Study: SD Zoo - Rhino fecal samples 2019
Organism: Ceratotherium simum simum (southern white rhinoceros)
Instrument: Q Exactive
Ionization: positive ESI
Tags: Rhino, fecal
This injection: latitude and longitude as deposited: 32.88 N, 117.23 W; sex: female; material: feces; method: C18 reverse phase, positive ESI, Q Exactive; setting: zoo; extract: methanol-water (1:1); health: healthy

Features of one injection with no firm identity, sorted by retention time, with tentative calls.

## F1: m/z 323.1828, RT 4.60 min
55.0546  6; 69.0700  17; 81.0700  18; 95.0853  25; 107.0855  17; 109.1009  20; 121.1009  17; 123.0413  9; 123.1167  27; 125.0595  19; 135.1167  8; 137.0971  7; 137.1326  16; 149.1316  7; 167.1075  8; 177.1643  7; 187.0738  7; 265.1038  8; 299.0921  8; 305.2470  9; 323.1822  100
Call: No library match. No confident formula. By mass alone: 137.1326 C10H17+, 135.1167 C10H15+, 125.0595 C7H9O2+, 123.1167 C9H15+, 121.1009 C9H13+, 109.1009 C8H13+, 107.0855 C8H11+, 95.0853 C7H11+, 81.0700 C6H9+, 69.0700 C5H9+, 55.0546 C4H7+.

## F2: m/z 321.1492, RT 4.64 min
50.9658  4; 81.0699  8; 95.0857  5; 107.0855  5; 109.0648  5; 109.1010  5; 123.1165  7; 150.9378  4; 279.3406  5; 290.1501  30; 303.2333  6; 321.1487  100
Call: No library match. No confident formula. By mass alone: 123.1165 C9H15+, 109.1010 C8H13+, 109.0648 C7H9O+, 107.0855 C8H11+, 95.0857 C7H11+, 81.0699 C6H9+.

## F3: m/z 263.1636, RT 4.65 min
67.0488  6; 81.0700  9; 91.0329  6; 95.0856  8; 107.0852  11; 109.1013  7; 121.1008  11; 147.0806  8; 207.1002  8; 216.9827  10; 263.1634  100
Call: Ion formula probably C16H23O3+. Estimated probability 0.83.
Annotated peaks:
- 81.0700: C6H9+
- 95.0856: C7H11+
- 107.0852: C8H11+
- 109.1013: C8H13+
- 121.1008: C9H13+
- 147.0806: C10H11O+
- 263.1634: precursor
Candidates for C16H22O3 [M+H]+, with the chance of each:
- CC1=CC(C)C2(COC(c3ccco3)OC2)C(C)C1, p=0.13
- C=CC(C)=CCCC(C)Cc1cc(C(=O)OC)co1, p=0.05
- C=CC1=CC(=O)OC1OC1CC2CCC1(C)C2(C)C, p=0.04
- something else, p=0.78

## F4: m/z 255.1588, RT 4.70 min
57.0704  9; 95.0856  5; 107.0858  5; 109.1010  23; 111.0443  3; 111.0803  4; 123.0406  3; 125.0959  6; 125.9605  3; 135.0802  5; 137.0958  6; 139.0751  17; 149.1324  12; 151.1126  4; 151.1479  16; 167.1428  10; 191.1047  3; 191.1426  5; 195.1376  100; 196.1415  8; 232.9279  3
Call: Likely formula C14H22O4 ([M+H]+, ion C14H23O4+). Estimated probability 0.90.
Annotated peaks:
- 57.0704: C4H9+
- 95.0856: C7H11+
- 107.0858: C8H11+
- 109.1010: C8H13+
- 125.0959: C8H13O+
- 135.0802: C9H11O+
- 137.0958: C9H13O+
- 139.0751: C8H11O2+
- 149.1324: C11H17+
- 151.1479: C11H19+
- 167.1428: C11H19O+
- 191.1426: C13H19O+
- 195.1376: C12H19O2+

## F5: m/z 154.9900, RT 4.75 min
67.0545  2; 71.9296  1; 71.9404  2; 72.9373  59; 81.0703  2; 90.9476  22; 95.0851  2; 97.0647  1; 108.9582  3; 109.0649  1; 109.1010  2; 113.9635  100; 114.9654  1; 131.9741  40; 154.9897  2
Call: Likely inorganic or metal-containing ion. Estimated probability 0.80.

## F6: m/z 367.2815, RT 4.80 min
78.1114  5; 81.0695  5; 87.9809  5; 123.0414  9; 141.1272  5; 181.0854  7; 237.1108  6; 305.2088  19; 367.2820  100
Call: Ion formula probably C20H40NaO4+. Estimated probability 0.65.
Annotated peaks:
- 81.0695: C6H9+
- 123.0414: C5H8NaO2+
- 141.1272: C9H17O+
- 367.2820: precursor

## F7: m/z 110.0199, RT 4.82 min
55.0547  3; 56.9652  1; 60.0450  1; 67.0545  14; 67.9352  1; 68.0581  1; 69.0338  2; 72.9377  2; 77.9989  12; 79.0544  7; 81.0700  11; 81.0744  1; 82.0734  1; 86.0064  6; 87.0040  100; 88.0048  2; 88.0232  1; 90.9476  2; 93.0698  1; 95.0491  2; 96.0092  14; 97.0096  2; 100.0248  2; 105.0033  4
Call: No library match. No confident formula.

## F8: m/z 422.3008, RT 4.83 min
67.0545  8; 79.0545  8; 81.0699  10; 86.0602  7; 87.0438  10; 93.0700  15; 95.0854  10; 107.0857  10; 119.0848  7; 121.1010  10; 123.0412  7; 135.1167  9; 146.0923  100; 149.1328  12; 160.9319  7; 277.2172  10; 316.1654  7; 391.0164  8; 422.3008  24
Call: Ion formula probably C23H40N3O4+. Estimated probability 0.75.
Annotated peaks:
- 67.0545: C5H7+
- 79.0545: C6H7+
- 81.0699: C6H9+
- 86.0602: C4H8NO+
- 87.0438: C4H7O2+
- 93.0700: C7H9+
- 95.0854: C7H11+
- 107.0857: C8H11+
- 119.0848: C9H11+
- 121.1010: C9H13+
- 135.1167: C10H15+
- 146.0923: C5H12N3O2+
- 149.1328: C11H17+
- 422.3008: precursor

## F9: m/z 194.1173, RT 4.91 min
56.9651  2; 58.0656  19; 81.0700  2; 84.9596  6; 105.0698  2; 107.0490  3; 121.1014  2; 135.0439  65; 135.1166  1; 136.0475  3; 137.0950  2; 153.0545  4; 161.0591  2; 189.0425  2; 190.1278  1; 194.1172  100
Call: Tentatively (4-carboxyphenyl)methyl-trimethylazanium, C[N+](C)(C)Cc1ccc(C(=O)O)cc1 (C11H16NO2, [M]+). Estimated probability 0.56.
Annotated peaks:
- 58.0656: C3H8N+
- 107.0490: C7H7O+
- 135.0439: C8H7O2+
- 194.1172: precursor
Candidates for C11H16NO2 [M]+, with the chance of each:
- (4-carboxyphenyl)methyl-trimethylazanium, C[N+](C)(C)Cc1ccc(C(=O)O)cc1, p=0.56
- (3-carboxyphenyl)methyl-trimethylazanium, C[N+](C)(C)Cc1cccc(C(=O)O)c1, p=0.06
- something else, p=0.38

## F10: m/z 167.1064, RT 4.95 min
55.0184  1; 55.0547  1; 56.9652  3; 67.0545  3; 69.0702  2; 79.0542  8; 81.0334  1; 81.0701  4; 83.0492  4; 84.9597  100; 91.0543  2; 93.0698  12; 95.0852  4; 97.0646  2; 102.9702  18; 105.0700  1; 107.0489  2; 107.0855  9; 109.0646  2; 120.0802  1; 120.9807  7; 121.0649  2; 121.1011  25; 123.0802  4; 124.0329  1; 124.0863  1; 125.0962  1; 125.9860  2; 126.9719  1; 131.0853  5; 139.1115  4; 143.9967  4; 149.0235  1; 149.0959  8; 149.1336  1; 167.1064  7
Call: The ion is C10H15O2+. Much of the strong signal is not assigned to this ion.

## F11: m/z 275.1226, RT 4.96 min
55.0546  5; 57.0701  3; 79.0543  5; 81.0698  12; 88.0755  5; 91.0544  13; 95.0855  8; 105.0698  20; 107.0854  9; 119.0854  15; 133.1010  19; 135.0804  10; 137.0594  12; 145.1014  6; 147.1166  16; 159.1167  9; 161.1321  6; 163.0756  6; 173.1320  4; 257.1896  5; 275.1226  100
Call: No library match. Ranked ion formulas (unconfirmed): C11H19N2O6+ (score 0.15, explains 84%). By mass alone: 173.1320 C13H17+, 161.1321 C12H17+, 159.1167 C12H15+, 147.1166 C11H15+, 145.1014 C11H13+, 135.0804 C9H11O+, 133.1010 C10H13+, 119.0854 C9H11+, 107.0854 C8H11+, 105.0698 C8H9+, 95.0855 C7H11+, 91.0544 C7H7+, 88.0755 C4H10NO+, 81.0698 C6H9+, 79.0543 C6H7+, 57.0701 C4H9+, 55.0546 C4H7+. Commonly read as 91.0544 (benzyl or tropylium), though other structures fit.

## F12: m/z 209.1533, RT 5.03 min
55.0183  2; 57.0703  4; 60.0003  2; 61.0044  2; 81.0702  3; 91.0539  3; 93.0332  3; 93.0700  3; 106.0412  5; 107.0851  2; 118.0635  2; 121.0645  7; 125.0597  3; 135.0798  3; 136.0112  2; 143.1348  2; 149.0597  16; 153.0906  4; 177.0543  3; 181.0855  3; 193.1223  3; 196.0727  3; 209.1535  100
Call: The ion is C13H21O2+. Estimated probability 0.93.
Annotated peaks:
- 55.0183: C3H3O+
- 57.0703: C4H9+
- 81.0702: C6H9+
- 91.0539: C7H7+
- 93.0332: C6H5O+
- 93.0700: C7H9+
- 106.0412: C7H6O+•
- 107.0851: C8H11+
- 121.0645: C8H9O+
- 125.0597: C7H9O2+
- 135.0798: C9H11O+
- 153.0906: C9H13O2+
- 193.1223: C12H17O2+
- 209.1535: precursor

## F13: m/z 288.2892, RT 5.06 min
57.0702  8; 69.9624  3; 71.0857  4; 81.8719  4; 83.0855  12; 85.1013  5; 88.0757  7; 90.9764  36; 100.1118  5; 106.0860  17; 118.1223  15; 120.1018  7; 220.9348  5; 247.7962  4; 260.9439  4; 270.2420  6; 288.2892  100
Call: The ion is C17H38NO2+. Estimated probability 0.94.
Annotated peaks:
- 57.0702: C4H9+
- 71.0857: C5H11+
- 83.0855: C6H11+
- 85.1013: C6H13+
- 288.2892: precursor

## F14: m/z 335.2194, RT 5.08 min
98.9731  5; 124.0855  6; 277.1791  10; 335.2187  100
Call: Ion formula probably C18H32NaO4+. A better scan would help confirm this.

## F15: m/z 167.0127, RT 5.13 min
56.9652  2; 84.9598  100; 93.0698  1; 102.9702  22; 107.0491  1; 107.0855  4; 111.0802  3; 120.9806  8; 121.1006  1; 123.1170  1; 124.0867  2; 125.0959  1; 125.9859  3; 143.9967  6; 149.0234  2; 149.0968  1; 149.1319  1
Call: Likely inorganic or metal-containing ion. Estimated probability 0.80.

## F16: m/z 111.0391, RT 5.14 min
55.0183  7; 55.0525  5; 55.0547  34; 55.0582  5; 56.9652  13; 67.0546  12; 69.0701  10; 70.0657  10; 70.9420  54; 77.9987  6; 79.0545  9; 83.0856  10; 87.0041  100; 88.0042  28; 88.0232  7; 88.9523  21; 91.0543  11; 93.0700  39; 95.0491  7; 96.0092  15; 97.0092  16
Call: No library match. No confident formula.
